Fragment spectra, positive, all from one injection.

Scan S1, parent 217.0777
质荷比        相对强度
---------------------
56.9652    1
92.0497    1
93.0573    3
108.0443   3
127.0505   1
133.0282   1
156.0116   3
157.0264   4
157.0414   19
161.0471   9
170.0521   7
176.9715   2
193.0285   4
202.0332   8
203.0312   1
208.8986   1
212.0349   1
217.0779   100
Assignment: Best ion formula, uncertain: C13H14OP+. Elutes at 3.6 min.

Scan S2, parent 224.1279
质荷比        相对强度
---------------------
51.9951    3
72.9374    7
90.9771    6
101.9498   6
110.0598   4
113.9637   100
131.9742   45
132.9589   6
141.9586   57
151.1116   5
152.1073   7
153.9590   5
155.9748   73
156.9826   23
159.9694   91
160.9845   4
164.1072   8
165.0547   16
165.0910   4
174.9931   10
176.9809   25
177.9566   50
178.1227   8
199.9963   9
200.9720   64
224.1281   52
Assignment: Best ion formula, uncertain: C12H18NO3+. The call may need more than this one scan. Much of the strong signal is not assigned to this ion. Elutes at 3.5 min.

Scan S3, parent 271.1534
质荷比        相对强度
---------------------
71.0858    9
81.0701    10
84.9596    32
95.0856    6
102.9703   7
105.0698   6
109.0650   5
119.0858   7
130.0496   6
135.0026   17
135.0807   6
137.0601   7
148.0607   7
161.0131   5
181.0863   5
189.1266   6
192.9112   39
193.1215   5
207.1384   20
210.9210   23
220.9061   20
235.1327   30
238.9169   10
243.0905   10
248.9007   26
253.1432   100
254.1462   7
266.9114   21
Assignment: C14H23O5+; most likely C14H22O5 as [M+H]+. No structure assigned. Much of the strong signal is not assigned to this ion. Elutes at 3.5 min.

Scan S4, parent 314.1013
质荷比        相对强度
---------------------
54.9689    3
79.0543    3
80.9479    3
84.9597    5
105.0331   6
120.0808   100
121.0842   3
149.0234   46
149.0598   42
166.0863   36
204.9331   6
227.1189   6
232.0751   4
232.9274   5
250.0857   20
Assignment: Likely 2-[(1-carboxy-2-phenylethyl)carbamoyl]benzoic acid, O=C(O)c1ccccc1C(=O)NC(Cc1ccccc1)C(=O)O (C17H15NO5, [M+H]+). Confidence 0.76. Elutes at 3.5 min.
Chance of each structure for C17H15NO5 [M+H]+: 2-[(1-carboxy-2-phenylethyl)carbamoyl]benzoic acid, O=C(O)c1ccccc1C(=O)NC(Cc1ccccc1)C(=O)O, p=0.76; none of these, p=0.24
Fragment ions: 105.0331: C7H5O+ benzoyl; 120.0808: C8H10N+ phenylalanine immonium; 149.0234: C8H5O3+ (piece *C(=O)c1ccccc1C(=O)O); 149.0598: C9H9O2+ (piece *C(Cc1ccccc1)C(=O)O); 166.0863: C9H12NO2+ (piece *NC(Cc1ccccc1)C(=O)O); 232.0751: C16H10NO+ loss of CH6O4; 250.0857: C16H12NO2+ loss of CH2O2 + H2O

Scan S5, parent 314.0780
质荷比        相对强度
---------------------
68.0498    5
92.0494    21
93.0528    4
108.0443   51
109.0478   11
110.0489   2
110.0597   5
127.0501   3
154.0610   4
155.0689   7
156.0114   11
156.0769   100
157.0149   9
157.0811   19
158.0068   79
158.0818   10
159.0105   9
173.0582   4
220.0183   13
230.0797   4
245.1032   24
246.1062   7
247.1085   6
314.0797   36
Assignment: Low-mass fragments fit 158.0818 C7H12NO3+, 156.0769 C6H10N3O2+, 108.0443 C6H6NO+, 92.0494 C6H6N+. Elutes at 3.6 min.

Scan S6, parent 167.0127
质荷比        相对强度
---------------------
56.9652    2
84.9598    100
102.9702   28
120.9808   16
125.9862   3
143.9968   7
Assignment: Reads as inorganic or metal-containing ion. Confidence 0.80. Elutes at 3.7 min.

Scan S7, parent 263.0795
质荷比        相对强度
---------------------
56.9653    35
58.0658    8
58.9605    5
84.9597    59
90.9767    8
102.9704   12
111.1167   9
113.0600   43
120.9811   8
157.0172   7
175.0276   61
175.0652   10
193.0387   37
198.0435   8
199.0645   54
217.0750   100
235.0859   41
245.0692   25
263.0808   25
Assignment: Likely calcium adduct ion: CaC9H19O6+. Confidence 0.66. Elutes at 3.5 min.

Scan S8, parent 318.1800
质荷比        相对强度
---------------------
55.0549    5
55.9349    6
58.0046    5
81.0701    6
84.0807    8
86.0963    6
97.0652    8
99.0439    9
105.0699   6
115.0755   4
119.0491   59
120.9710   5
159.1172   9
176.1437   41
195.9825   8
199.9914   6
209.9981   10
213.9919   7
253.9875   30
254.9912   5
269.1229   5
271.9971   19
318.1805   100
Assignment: Best ion formula, uncertain: C15H25N3NaO3+. Another ion of the same compound would help confirm this. Confidence 0.63. Elutes at 3.7 min.
Fragment ions: 55.0549: C4H7+; 81.0701: C6H9+; 84.0807: C5H10N+; 86.0963: C5H12N+; 97.0652: C6H9O+; 99.0439: C5H7O2+; 105.0699: C8H9+; 115.0755: C6H11O2+; 119.0491: C8H7O+; 159.1172: C12H15+; 176.1437: C12H18N+; 318.1805: C15H25N3NaO3+ precursor

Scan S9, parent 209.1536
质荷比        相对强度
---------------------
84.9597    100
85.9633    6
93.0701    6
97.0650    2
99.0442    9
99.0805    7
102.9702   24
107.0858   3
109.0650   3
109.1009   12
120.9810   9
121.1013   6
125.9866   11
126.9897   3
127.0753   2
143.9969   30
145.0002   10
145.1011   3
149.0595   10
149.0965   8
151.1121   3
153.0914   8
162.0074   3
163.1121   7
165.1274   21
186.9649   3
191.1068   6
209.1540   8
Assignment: Composition C13H21O2+; not identified further. This scan alone may not settle the call. Much of the strong signal is not assigned to this ion. Elutes at 3.7 min.

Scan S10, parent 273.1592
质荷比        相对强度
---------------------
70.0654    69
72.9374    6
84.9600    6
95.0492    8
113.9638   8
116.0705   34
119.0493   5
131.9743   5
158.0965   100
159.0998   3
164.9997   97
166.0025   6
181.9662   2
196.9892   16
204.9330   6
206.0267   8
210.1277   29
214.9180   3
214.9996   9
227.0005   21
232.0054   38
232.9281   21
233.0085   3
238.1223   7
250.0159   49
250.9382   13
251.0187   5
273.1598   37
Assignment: Best ion formula, uncertain: C16H21N2O2+. Elutes at 3.7 min.

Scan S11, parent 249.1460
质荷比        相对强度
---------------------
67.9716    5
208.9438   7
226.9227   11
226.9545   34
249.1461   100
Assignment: Reads as inorganic or metal-containing ion. This scan alone may not settle the call. Confidence 0.78. Elutes at 3.5 min.

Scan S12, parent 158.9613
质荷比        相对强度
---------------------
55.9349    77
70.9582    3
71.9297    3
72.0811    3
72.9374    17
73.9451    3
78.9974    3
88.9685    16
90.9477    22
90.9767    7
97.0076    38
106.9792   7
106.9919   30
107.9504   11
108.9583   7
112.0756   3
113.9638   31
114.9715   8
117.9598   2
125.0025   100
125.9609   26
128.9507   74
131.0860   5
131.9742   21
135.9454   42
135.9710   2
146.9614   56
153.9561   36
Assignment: Reads as inorganic or metal-containing ion. Confidence 0.80. Elutes at 3.7 min.

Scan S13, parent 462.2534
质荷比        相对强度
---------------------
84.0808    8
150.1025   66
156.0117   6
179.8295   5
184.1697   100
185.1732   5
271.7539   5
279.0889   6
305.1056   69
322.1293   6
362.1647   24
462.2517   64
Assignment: Low-mass fragments fit 150.1025 C8H12N3+, 84.0808 C5H10N+. Ranked ion formulas (unconfirmed): C23H36N5O3S+ 0.13. Elutes at 3.6 min.

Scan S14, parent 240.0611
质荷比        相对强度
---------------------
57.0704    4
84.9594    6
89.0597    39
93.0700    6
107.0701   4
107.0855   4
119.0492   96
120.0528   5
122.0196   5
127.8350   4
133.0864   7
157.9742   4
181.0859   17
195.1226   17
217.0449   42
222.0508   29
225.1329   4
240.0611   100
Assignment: Losses from the precursor: H2O to 222.0508. Low-mass fragments fit 89.0597 C4H9O2+. Often a marker: 89.0597 (polyethylene glycol unit); isomers are possible. Elutes at 3.7 min.

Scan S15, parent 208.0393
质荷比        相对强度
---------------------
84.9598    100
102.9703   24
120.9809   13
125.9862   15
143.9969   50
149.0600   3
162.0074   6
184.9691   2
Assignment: Likely calcium adduct ion: CaC7H10N3O2+. Confidence 0.80. Elutes at 3.7 min.

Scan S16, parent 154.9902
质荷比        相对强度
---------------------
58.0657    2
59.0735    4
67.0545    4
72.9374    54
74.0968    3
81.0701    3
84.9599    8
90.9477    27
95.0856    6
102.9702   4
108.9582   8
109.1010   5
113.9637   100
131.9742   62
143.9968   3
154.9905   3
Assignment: Reads as inorganic or metal-containing ion. Confidence 0.80. Elutes at 3.6 min.

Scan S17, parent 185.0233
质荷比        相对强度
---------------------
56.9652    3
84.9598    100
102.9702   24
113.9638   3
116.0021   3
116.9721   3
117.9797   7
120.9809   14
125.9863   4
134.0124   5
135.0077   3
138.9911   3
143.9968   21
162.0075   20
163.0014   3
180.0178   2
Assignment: Likely calcium adduct ion: CaC5H9N2O3+. Confidence 0.93. Elutes at 3.5 min.

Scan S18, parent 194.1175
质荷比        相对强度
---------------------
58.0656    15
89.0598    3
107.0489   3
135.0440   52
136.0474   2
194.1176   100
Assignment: [M]+ of C11H16NO2; best candidate, uncertain: (4-carboxyphenyl)methyl-trimethylazanium, C[N+](C)(C)Cc1ccc(C(=O)O)cc1. Confidence 0.58. Elutes at 3.7 min.
Chance of each structure for C11H16NO2 [M]+: (4-carboxyphenyl)methyl-trimethylazanium, C[N+](C)(C)Cc1ccc(C(=O)O)cc1, p=0.58; (3-carboxyphenyl)methyl-trimethylazanium, C[N+](C)(C)Cc1cccc(C(=O)O)c1, p=0.06; none of these, p=0.36
Fragment ions: 58.0656: C3H8N+; 107.0489: C7H7O+ loss of C4H9NO; 135.0440: C8H7O2+ loss of C3H9N; 194.1176: C11H16NO2+ precursor

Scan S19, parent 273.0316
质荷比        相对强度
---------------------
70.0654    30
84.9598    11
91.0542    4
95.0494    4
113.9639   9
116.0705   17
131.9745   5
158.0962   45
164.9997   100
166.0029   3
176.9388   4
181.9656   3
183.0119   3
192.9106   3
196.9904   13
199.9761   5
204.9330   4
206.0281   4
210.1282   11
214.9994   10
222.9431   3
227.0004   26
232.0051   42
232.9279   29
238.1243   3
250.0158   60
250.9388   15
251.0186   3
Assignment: Low-mass fragments fit 70.0654 C4H8N+. Often a marker: 70.0654 (proline immonium); isomers are possible. Elutes at 3.7 min.
